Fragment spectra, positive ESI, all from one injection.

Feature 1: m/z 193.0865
133.0651 100 C9H9O+ loss of C2H4O2
135.1171 37
170.9733 15
128.0195 14
135.0443 14 C8H7O2+ loss of C3H6O
147.0807 13 C10H11O+ loss of CH2O2
134.0684 12
175.0757 12 C11H11O2+ loss of H2O
107.0492 11 C7H7O+ loss of C4H6O2
142.9785 8
89.0598 8
129.0204 6
149.0598 6 C9H9O2+ loss of C2H4O
141.9707 6
58.0656 5
105.0700 5 C8H9+ loss of C3H4O3
119.0858 4 C9H11+ loss of C2H2O3
131.0495 4 C9H7O+ loss of C2H6O2
Call: Ion formula probably C11H13O3+. Confidence 0.80. Retention time: 179 s.

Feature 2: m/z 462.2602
236.1282 100 C13H18NO3+
253.1547 77 C13H21N2O3+
417.2020 54 C22H29N2O6+ loss of C2H7N
72.0810 41 C4H10N+
165.0547 16 C9H9O3+
123.0442 16 C7H7O2+
418.2056 15
237.1320 11
254.1581 11
235.1444 5 C13H19N2O2+
70.0654 2
194.0823 2
Call: Ion formula probably C24H36N3O6+. Confidence 0.63. Retention time: 161 s.

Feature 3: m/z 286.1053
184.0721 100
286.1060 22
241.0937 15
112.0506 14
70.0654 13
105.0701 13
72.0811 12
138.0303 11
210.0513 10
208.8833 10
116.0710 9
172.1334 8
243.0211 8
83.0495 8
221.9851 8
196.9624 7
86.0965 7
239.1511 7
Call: Fragments with one fitting formula: 172.1334 C9H18NO2+, 138.0303 C5H4N3O2+, 116.0710 C5H10NO2+, 112.0506 C4H6N3O+, 105.0701 C8H9+, 86.0965 C5H12N+, 83.0495 C5H7O+, 72.0811 C4H10N+, 70.0654 C4H8N+. No formula scored well. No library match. Retention time: 151 s.

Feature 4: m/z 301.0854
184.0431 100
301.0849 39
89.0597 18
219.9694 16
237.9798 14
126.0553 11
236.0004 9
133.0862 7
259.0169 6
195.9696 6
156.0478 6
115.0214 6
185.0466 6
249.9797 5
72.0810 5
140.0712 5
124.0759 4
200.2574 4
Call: Fragments with one fitting formula: 133.0862 C6H13O3+, 126.0553 C6H8NO2+, 89.0597 C4H9O2+. Commonly read as 89.0597 (polyethylene glycol unit), though other structures fit. Tentative formulas, best first: C12H17N2O5S+ 0.36. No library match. Retention time: 116 s.

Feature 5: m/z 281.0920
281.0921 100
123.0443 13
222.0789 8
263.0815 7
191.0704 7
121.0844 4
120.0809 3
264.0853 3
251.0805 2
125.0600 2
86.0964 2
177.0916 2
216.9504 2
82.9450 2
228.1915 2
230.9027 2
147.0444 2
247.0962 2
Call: C16H13N2O3+; most likely C16H12N2O3 as [M+H]+. No structure assigned. Retention time: 156 s.

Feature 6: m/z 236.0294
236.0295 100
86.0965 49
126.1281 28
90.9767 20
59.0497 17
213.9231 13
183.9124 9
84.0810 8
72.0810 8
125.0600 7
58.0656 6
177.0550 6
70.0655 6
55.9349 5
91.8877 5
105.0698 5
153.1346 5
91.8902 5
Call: No formula scored well. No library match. Retention time: 147 s.

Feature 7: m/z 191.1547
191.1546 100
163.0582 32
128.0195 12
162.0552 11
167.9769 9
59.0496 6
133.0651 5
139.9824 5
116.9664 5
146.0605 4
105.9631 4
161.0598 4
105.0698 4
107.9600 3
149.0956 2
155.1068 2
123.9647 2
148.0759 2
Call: Fragments with one fitting formula: 105.0698 C8H9+. No formula scored well. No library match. Retention time: 122 s.

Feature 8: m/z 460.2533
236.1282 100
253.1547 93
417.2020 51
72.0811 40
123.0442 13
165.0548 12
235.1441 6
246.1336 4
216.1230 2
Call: Fragments with one fitting formula: 123.0442 C7H7O2+, 72.0811 C4H10N+. No formula scored well. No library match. Retention time: 157 s.

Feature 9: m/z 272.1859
116.0708 100 C5H10NO2+
86.0966 78 C5H12N+
272.1858 34 C14H26NO4+ precursor
90.9768 33
160.1333 31 C8H18NO2+
70.0654 29 C4H8N+
126.1280 22 C8H16N+
148.0760 20 C9H10NO+
254.1756 15 C14H24NO3+ loss of H2O
99.0441 13 C5H7O2+
95.0855 12 C7H11+
192.9113 12
97.0650 11 C6H9O+
123.0806 11 C8H11O+
109.1014 10 C8H13+
210.9215 10
84.9599 9
91.8877 9
Call: C14H26NO4+; most likely C14H25NO4 as [M+H]+. No structure assigned. Likely class: Carboxylic acids and derivatives. Confidence 0.82. Retention time: 191 s.

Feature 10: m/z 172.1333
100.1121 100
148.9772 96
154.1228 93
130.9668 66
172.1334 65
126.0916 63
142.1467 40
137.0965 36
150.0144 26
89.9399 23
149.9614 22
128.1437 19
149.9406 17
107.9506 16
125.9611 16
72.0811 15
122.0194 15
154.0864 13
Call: [M+H]+ of C9H17NO2; probably gabapentin, NCC1(CC(=O)O)CCCCC1 or a near isomer. Retention time: 97 s.

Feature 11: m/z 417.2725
417.2722 100 C22H38N2NaO4+ precursor
294.1571 11
72.0811 11 C4H10N+
70.0656 8 C4H8N+
293.1503 8
116.0708 8 C5H10NO2+
86.0966 8 C5H12N+
90.9768 5
166.0864 5 C9H12NO2+
193.0974 5 C10H13N2O2+
84.0808 5 C5H10N+
303.1713 4
307.2249 4 C17H32NaO3+
212.1684 4
180.1021 4 C10H14NO2+
317.0163 4
332.3610 4
275.9268 4
Call: Ion formula C22H38N2NaO4+; adduct and structure open. This ion alone may not settle the call. Confidence 0.91. Retention time: 184 s.

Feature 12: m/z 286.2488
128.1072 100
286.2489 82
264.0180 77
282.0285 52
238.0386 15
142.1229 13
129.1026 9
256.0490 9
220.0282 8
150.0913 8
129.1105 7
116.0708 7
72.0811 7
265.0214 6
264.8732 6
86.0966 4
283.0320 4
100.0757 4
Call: Ion formula probably C15H32N3O2+. This scan alone may not settle the call. Retention time: 118 s.

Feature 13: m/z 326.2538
59.0496 100 C3H7O+
117.0912 32 C6H13O2+
309.2275 13 C15H33O6+ loss of NH3
175.1333 7 C9H19O3+
57.0340 7 C3H5O+
168.0658 5
281.1501 4
115.0755 3
91.8877 3
86.0965 3
91.8902 3
193.1437 3
60.0531 3
160.0759 2
118.0947 2
95.0857 2
171.1640 2
70.0653 2
Call: Tentatively PPG (5), CC(O)COC(C)COC(C)COC(C)COC(C)CO (C15H32O6, [M+NH4]+). Likely class: Organooxygen compounds. Confidence 0.69. Retention time: 188 s.
Possible structures for C15H32O6 [M+NH4]+ (probability): PPG (5), CC(O)COC(C)COC(C)COC(C)COC(C)CO, p=0.69 | OCCCOCCCOCCCOCCCOCCCO, p=0.09 | CC(O)COCC(C)OC(C)COCC(C)OC(C)CO, p=0.03 | not listed, p=0.19

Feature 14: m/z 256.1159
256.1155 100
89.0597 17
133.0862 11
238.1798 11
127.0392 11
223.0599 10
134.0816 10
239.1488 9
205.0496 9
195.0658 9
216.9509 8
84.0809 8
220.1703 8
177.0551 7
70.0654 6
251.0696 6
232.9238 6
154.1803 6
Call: Ion formula C10H19NNaO5+; adduct and structure open. This ion alone may not settle the call. Retention time: 130 s.

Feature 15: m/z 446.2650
236.1281 100 C13H18NO3+
220.1332 100 C13H18NO2+
401.2071 81 C22H29N2O5+ loss of C2H7N
72.0810 68 C4H10N+
253.1546 58 C13H21N2O3+
237.1597 58 C13H21N2O2+
402.2103 24
107.0491 20 C7H7O+
123.0442 18 C7H7O2+
221.1367 15
237.1322 11
238.1633 11
165.0547 10 C9H9O3+
254.1578 8
235.1441 7 C13H19N2O2+
149.0598 7 C9H9O2+
219.1493 6 C13H19N2O+
70.0655 3
Call: Ion formula probably C24H36N3O5+. Confidence 0.83. Retention time: 171 s.

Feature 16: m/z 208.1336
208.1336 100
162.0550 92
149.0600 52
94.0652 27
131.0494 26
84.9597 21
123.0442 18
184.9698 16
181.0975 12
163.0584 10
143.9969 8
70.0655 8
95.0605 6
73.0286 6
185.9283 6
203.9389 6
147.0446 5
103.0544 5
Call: Ion formula probably C12H18NO2+. This scan alone may not settle the call. Retention time: 114 s.

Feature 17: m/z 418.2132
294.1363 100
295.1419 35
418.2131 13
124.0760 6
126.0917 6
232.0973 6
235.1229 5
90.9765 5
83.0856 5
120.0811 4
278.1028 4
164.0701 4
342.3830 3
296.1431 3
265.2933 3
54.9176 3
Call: Fragments with one fitting formula: 126.0917 C7H12NO+, 124.0760 C7H10NO+. No formula scored well. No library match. Retention time: 198 s.

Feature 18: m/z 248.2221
106.0864 100 C4H12NO2+
248.2223 13 C13H30NO3+ precursor
88.0757 12 C4H10NO+
224.9272 10
202.0867 8
57.0704 7 C4H9+
226.9232 5
124.0871 5
107.0898 4
70.0654 4 C4H8N+
230.0816 4
107.0492 4
69.0702 3
139.0755 2
56.9306 2
207.0671 2
218.7822 2
Call: Ion formula probably C13H30NO3+. This scan alone may not settle the call. Confidence 0.71. Retention time: 135 s.

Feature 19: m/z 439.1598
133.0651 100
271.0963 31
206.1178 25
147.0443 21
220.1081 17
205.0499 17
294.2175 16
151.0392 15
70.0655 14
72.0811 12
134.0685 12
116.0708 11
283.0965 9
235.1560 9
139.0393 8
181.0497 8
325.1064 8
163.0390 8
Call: Fragments with one fitting formula: 139.0393 C7H7O3+, 116.0708 C5H10NO2+, 72.0811 C4H10N+, 70.0655 C4H8N+. No formula scored well. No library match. Retention time: 153 s.

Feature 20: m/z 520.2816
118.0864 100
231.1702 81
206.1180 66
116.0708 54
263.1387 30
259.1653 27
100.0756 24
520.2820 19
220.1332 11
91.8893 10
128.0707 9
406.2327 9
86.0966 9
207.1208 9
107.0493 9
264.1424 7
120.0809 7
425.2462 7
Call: Fragments with one fitting formula: 128.0707 C6H10NO2+, 120.0809 C8H10N+, 118.0864 C5H12NO2+, 116.0708 C5H10NO2+, 107.0493 C7H7O+, 100.0756 C5H10NO+, 86.0966 C5H12N+. No formula scored well. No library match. Retention time: 169 s.

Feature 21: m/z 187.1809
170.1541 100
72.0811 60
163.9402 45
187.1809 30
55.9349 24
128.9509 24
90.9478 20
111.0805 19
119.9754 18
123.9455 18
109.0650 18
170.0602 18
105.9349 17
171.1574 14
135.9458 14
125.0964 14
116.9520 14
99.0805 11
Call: C10H23N2O+; most likely C10H22N2O as [M+H]+. No structure assigned. Some main peaks are unassigned, so the spectrum may be mixed. Retention time: 115 s.

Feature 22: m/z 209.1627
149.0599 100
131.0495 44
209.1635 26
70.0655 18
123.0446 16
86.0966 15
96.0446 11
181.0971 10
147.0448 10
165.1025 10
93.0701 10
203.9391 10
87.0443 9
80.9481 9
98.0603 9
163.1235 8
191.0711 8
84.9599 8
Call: Ion formula C10H22N2NaO+; adduct and structure open. This ion alone may not settle the call. Some main peaks are unassigned, so the spectrum may be mixed. Retention time: 108 s.

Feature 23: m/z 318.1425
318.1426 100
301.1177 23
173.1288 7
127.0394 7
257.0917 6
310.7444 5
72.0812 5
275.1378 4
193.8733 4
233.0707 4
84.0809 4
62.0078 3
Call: Ion formula probably C14H21N3NaO4+. Retention time: 80 s.

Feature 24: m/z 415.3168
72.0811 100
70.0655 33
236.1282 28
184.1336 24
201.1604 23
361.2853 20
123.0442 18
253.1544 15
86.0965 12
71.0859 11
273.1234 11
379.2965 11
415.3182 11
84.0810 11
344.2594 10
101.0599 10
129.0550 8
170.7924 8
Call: Neutral losses: 2 H2O to 379.2965, 3 H2O to 361.2853. Fragments with one fitting formula: 129.0550 C6H9O3+, 123.0442 C7H7O2+, 101.0599 C5H9O2+, 86.0965 C5H12N+, 84.0810 C5H10N+, 72.0811 C4H10N+, 71.0859 C5H11+, 70.0655 C4H8N+. Commonly read as 70.0655 (proline immonium), though other structures fit. Tentative formulas, best first: C22H43N2O5+ 0.49. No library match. Retention time: 166 s.

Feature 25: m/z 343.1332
184.0431 100 C8H10NO2S+
343.1326 36 C15H23N2O5S+ precursor
86.0965 19 C5H12N+
107.0493 17 C7H7O+
297.1270 13 C14H21N2O3S+ loss of CH2O2
202.0843 8
185.0469 8
327.0979 7
156.0479 6 C7H10NOS+
309.0872 6
126.0552 6 C6H8NO2+
206.0814 5 C11H12NO3+
115.0214 5 C5H7OS+
133.0652 4 C9H9O+
166.0324 4
124.0760 4
138.0554 4
132.1024 4
Call: Ion formula probably C15H23N2O5S+. Confidence 0.66. Retention time: 192 s.

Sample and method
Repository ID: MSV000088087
